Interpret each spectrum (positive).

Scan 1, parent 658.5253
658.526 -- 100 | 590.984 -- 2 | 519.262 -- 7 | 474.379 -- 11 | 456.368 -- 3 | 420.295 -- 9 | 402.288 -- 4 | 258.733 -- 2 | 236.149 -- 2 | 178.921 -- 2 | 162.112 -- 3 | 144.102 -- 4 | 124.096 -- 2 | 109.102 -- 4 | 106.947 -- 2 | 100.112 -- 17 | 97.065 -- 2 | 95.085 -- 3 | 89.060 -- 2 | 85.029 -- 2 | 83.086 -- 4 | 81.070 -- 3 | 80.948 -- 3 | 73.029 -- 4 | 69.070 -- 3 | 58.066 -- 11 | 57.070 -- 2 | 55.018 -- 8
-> Best ion formula, uncertain: C37H72NO8+. Observed at 5.5 min.

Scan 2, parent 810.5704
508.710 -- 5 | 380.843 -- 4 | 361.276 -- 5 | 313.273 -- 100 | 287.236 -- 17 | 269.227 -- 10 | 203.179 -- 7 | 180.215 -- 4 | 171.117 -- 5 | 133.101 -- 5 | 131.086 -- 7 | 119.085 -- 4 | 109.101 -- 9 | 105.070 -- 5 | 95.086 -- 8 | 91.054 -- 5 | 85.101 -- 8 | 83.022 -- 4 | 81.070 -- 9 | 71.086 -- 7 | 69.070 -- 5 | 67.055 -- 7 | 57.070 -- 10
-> Small ions: 131.086 C10H11+, 109.101 C8H13+, 95.086 C7H11+, 85.101 C6H13+, 81.070 C6H9+, 71.086 C5H11+, 67.055 C5H7+, 57.070 C4H9+. No formula scored well. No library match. Observed at 6.6 min.

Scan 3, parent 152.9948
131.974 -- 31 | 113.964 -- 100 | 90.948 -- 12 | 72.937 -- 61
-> Reads as inorganic or metal-containing ion. Observed at 8.2 min.

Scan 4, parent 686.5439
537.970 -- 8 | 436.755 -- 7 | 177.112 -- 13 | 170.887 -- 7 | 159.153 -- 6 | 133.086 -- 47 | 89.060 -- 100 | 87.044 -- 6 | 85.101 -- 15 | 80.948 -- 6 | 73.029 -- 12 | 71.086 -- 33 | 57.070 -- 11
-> [M+NH4]+ of C35H72O11; a weak lead is CCCCCCCCCCCCCCCOCCOCCOCCOCCOCCOCCOCCOCCOCCOCCO or something close to it. Class: Organooxygen compounds. Observed at 5.6 min.
Structure candidates for C35H72O11 [M+NH4]+, most likely first: CCCCCCCCCCCCCCCOCCOCCOCCOCCOCCOCCOCCOCCOCCOCCO (0.40); not listed (0.60)

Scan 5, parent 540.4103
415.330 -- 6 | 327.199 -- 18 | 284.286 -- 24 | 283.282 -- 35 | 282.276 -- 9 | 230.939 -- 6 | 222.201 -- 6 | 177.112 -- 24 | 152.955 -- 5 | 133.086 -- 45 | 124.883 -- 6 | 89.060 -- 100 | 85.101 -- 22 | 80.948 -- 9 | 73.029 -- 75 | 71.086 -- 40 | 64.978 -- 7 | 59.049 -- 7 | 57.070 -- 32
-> Ion C27H58NO9+, likely [M+NH4]+ of C27H54O9; structure open. Observed at 5.3 min.

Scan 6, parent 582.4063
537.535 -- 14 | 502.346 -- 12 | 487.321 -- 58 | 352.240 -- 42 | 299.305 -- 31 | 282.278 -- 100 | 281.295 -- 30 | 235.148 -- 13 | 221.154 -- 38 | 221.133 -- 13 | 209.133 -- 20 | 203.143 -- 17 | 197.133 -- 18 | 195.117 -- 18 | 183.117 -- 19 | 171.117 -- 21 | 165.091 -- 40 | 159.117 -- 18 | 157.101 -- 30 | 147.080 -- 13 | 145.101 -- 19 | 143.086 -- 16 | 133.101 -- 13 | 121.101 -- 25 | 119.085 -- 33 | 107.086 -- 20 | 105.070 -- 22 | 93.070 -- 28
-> Small ions: 171.117 C13H15+, 157.101 C12H13+, 145.101 C11H13+, 121.101 C9H13+, 119.085 C9H11+, 107.086 C8H11+, 105.070 C8H9+, 93.070 C7H9+. No formula scored well. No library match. Observed at 5.8 min.

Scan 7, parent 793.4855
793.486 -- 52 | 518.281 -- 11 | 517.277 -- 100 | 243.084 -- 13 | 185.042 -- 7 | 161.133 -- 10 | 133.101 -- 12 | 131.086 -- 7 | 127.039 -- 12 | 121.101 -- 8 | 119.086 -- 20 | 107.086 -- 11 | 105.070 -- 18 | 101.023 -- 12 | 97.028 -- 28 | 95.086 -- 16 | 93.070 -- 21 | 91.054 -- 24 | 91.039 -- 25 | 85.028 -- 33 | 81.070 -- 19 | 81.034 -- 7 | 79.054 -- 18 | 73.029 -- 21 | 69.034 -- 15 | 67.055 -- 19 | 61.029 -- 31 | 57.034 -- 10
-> Small ions: 119.086 C9H11+, 93.070 C7H9+, 91.054 C7H7+, 91.039 C3H7O3+, 85.028 C4H5O2+, 73.029 C3H5O2+, 67.055 C5H7+, 61.029 C2H5O2+. Commonly read as 91.054 (benzyl or tropylium), though other structures fit. No formula scored well. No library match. Observed at 6.0 min.

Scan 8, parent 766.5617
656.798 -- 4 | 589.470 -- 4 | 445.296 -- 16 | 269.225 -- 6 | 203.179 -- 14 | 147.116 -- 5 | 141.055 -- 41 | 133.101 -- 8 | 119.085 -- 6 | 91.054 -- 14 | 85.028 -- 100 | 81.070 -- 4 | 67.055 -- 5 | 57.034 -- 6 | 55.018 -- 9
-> Small ions: 141.055 C7H9O3+, 133.101 C10H13+, 119.085 C9H11+, 91.054 C7H7+, 85.028 C4H5O2+, 57.034 C3H5O+, 55.018 C3H3O+. No formula scored well. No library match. Observed at 6.9 min.

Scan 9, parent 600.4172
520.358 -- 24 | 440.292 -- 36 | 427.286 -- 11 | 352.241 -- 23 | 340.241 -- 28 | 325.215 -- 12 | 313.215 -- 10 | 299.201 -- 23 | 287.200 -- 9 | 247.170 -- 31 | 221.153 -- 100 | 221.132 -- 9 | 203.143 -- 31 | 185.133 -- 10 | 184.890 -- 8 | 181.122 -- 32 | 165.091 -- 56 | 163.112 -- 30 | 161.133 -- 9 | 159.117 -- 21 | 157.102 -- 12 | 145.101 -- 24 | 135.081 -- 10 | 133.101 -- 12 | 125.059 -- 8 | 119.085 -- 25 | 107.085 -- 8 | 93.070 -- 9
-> Small ions: 161.133 C12H17+, 159.117 C12H15+, 157.102 C12H13+, 145.101 C11H13+, 135.081 C9H11O+, 133.101 C10H13+, 119.085 C9H11+, 93.070 C7H9+. Formula candidates: C36H59NO4P+, score 0.18. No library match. Observed at 5.7 min.

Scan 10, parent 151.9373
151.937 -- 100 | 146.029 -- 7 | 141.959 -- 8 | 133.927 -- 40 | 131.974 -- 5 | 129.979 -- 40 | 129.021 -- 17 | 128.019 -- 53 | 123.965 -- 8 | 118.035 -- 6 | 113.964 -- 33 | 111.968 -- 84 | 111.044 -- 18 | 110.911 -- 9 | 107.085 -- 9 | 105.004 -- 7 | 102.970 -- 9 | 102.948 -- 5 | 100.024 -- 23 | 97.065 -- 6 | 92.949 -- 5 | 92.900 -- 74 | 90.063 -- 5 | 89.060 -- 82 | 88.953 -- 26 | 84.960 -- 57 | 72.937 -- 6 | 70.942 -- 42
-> Reads as inorganic or metal-containing ion. Observed at 8.8 min.

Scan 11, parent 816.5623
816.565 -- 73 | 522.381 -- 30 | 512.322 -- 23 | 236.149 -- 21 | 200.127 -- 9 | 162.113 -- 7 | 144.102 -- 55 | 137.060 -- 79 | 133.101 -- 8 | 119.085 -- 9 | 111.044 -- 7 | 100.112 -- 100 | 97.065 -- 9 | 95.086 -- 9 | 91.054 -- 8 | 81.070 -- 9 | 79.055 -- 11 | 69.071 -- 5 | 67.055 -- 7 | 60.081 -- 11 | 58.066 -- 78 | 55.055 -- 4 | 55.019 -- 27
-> Small ions: 144.102 C7H14NO2+, 100.112 C6H14N+, 95.086 C7H11+, 81.070 C6H9+, 79.055 C6H7+, 60.081 C3H10N+, 58.066 C3H8N+, 55.019 C3H3O+. No formula scored well. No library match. Observed at 5.4 min.

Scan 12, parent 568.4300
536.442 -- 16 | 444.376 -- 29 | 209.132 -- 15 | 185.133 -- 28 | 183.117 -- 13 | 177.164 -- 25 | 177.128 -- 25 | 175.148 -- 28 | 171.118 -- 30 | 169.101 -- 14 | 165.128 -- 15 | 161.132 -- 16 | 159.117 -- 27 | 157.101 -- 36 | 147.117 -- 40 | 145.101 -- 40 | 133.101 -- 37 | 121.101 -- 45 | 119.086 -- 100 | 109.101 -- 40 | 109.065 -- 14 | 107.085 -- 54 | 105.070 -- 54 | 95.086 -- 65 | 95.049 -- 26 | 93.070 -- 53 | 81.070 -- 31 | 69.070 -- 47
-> Small ions: 121.101 C9H13+, 119.086 C9H11+, 109.101 C8H13+, 107.085 C8H11+, 105.070 C8H9+, 95.086 C7H11+, 93.070 C7H9+, 69.070 C5H9+. No formula scored well. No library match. Observed at 7.4 min.

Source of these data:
Source given for the study: environmental samples
MS platform: Q Exactive
Preparation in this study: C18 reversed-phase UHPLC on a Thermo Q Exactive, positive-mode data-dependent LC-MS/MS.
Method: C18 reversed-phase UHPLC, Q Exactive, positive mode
Dataset: EMP 500 Metabolomics
Keywords: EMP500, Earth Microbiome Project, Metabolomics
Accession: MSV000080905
